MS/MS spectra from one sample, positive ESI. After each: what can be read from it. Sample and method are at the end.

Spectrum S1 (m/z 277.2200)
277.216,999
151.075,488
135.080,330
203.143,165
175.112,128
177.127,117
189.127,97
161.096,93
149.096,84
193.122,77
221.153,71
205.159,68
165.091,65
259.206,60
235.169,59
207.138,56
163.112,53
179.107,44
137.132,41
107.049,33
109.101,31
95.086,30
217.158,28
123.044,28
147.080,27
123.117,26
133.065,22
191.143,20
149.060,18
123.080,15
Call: Not annotated. Observed at 21.9 min.

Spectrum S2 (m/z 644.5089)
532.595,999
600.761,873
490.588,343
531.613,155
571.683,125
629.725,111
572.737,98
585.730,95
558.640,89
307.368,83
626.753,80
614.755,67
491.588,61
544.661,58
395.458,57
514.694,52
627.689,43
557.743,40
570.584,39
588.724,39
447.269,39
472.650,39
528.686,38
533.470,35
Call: Likely inorganic or metal-containing ion. Confidence 0.65. Observed at 21.9 min.

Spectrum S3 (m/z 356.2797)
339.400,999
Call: Ion formula probably C20H38NO4+. This scan alone may not settle the call. Much of the strong signal is not assigned to this ion. Observed at 22.0 min.

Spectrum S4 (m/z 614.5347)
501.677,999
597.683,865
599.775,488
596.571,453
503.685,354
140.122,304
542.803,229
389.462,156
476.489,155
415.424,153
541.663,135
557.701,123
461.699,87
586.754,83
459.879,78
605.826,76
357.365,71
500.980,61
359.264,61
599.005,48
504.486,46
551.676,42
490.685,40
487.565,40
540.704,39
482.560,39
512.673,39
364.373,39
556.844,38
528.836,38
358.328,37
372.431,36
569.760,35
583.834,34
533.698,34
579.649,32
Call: Likely inorganic or metal-containing ion. Confidence 0.65. Observed at 22.0 min.

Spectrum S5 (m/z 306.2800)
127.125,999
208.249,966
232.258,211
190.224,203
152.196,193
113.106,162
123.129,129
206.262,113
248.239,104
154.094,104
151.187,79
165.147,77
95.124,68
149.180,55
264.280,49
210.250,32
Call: Ion formula C20H36NO+; adduct and structure open. This scan alone may not settle the call. Much of the strong signal is not assigned to this ion. Observed at 22.0 min.

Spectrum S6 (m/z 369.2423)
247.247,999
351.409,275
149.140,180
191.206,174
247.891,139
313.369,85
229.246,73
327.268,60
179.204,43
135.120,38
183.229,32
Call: Ion formula C24H33O3+; adduct and structure open. This scan alone may not settle the call. Much of the strong signal is not assigned to this ion. Observed at 22.0 min.

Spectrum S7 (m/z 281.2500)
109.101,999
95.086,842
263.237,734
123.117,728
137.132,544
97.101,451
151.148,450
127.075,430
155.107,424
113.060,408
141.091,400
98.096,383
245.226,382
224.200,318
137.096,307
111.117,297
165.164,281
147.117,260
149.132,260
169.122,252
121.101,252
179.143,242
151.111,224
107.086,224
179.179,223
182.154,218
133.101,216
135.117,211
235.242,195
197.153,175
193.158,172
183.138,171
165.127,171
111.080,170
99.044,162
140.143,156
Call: Unknown. Observed at 22.0 min.

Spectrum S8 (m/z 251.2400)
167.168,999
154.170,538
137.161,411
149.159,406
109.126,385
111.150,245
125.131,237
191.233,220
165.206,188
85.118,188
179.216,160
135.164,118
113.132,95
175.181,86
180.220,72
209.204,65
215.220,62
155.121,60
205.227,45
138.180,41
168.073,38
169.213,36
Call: Unknown. Observed at 22.1 min.

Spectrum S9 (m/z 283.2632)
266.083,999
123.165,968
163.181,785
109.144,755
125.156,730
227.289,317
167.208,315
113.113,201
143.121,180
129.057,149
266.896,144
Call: Ion formula probably C18H35O2+. Much of the strong signal is not assigned to this ion. Observed at 22.1 min.

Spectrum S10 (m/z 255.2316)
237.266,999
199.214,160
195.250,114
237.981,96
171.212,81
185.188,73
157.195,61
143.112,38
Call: Ion formula probably C16H31O2+. This scan alone may not settle the call. Much of the strong signal is not assigned to this ion. Observed at 22.2 min.

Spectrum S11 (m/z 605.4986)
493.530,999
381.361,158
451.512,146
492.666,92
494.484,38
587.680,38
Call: Likely inorganic or metal-containing ion. This scan alone may not settle the call. Confidence 0.78. Observed at 22.2 min.

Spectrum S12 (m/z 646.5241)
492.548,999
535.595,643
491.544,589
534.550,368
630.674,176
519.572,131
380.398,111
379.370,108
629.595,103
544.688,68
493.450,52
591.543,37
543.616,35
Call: Likely inorganic or metal-containing ion. Confidence 0.65. Observed at 22.2 min.

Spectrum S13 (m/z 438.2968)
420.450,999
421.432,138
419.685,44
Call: Ion formula C21H45NO6P+; adduct and structure open. This scan alone may not settle the call. Much of the strong signal is not assigned to this ion. Observed at 22.3 min.

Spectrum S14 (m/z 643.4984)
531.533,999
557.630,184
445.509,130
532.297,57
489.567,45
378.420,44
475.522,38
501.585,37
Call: Likely inorganic or metal-containing ion. This scan alone may not settle the call. Confidence 0.78. Observed at 22.3 min.

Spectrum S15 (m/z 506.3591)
104.107,999 <C5H14NO+>
506.360,979 <C26H53NO6P+ precursor>
184.073,577 <C5H15NO4P+>
240.099,371 <C8H19NO5P+>
181.026,313 <C5H10O5P+>
365.305,246 <C23H41O3+>
125.000,224 <C2H6O4P+>
95.086,56 <C7H11+>
109.101,40 <C8H13+>
447.274,34
Call: C26H53NO6P+; most likely C26H52NO6P as [M+H]+. No structure assigned. Class: Glycerophospholipids. Confidence 0.98. Observed at 22.3 min.

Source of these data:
Species: Homo sapiens
Acquired on: LTQ Orbitrap Velos
Time: 24 h
Treatment: icMERS-CoV infection
Material: primary human airway epithelial cells
Method: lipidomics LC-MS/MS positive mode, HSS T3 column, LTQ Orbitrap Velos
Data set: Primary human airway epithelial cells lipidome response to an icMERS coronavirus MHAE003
